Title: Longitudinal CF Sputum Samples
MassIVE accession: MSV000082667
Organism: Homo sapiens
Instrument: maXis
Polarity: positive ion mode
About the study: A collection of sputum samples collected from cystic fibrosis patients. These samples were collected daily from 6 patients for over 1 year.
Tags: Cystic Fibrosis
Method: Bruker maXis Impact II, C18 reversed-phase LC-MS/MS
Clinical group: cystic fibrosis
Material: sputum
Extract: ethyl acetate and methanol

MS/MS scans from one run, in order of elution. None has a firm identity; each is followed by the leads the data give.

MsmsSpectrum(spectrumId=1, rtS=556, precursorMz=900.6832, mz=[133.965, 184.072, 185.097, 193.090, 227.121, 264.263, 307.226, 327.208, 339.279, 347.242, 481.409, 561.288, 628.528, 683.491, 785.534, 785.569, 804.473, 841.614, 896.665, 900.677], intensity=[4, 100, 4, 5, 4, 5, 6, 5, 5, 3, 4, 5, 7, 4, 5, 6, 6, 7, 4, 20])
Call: Ion formula probably C54H95NO7P+. This scan alone may not settle the call. Confidence 0.75.
Assigned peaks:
  m/z 900.677 C54H95NO7P+ precursor
  m/z 628.528 C40H70NO4+
  m/z 327.208 C18H32O3P+
  m/z 307.226 C19H31O3+

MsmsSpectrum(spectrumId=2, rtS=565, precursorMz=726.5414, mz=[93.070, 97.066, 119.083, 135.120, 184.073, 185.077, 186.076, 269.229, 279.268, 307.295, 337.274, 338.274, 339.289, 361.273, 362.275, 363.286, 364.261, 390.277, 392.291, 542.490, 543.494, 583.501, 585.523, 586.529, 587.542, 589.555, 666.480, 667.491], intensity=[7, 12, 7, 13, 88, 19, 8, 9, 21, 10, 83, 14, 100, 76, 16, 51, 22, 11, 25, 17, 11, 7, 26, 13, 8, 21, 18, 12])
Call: Ion formula probably C41H77NO7P+. Confidence 0.79.
Assigned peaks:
  m/z 667.491 C38H70NO6P+•
  m/z 589.555 C39H73O3+
  m/z 585.523 C39H69O3+
  m/z 542.490 C36H64NO2+
  m/z 392.291 C20H43NO4P+
  m/z 361.273 C23H37O3+
  m/z 339.289 C21H39O3+
  m/z 337.274 C21H37O3+
  m/z 279.268 C19H35O+
  m/z 93.070 C7H9+

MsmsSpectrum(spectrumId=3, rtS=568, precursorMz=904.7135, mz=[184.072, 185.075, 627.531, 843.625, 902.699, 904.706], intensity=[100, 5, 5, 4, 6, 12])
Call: C54H99NO7P+; most likely C54H98NO7P as [M+H]+. No structure assigned. Confidence 0.88.
Assigned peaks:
  m/z 627.531 C41H71O4+

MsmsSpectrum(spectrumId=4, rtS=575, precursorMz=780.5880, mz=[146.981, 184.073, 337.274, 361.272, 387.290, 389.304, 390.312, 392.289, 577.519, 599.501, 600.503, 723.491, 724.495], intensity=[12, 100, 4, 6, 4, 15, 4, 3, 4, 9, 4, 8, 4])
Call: Ion formula probably C45H83NO7P+.
Assigned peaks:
  m/z 599.501 C39H67O4+
  m/z 389.304 C25H41O3+
  m/z 361.272 C23H37O3+

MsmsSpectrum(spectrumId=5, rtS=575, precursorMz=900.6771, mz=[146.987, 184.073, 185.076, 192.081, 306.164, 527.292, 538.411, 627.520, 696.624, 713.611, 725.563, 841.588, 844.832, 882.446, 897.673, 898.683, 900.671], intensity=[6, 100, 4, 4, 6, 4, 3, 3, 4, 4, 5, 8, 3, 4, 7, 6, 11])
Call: Ion formula probably C54H95NO7P+. This scan alone may not settle the call. Confidence 0.73.
Assigned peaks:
  m/z 900.671 C54H95NO7P+ precursor
  m/z 725.563 C46H78O4P+

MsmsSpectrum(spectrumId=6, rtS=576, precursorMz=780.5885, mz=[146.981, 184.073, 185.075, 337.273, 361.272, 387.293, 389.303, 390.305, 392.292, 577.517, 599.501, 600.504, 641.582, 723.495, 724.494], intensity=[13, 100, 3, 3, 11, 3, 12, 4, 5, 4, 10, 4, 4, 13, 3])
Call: Ion formula probably C45H83NO7P+.
Assigned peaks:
  m/z 599.501 C39H67O4+
  m/z 577.517 C37H69O4+
  m/z 389.303 C25H41O3+
  m/z 361.272 C23H37O3+

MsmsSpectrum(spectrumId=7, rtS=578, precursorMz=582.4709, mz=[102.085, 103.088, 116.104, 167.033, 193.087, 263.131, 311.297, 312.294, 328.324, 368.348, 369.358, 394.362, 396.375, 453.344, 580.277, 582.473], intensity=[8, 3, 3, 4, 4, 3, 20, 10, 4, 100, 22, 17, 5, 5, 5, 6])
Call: Ion formula probably C34H64NO6+. This scan alone may not settle the call.

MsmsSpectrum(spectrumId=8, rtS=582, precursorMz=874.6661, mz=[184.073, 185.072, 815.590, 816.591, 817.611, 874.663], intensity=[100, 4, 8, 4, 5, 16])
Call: Ion formula probably C52H93NO7P+. This scan alone may not settle the call. Confidence 0.73.
Assigned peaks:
  m/z 874.663 C52H93NO7P+ precursor
  m/z 815.590 C49H84O7P+
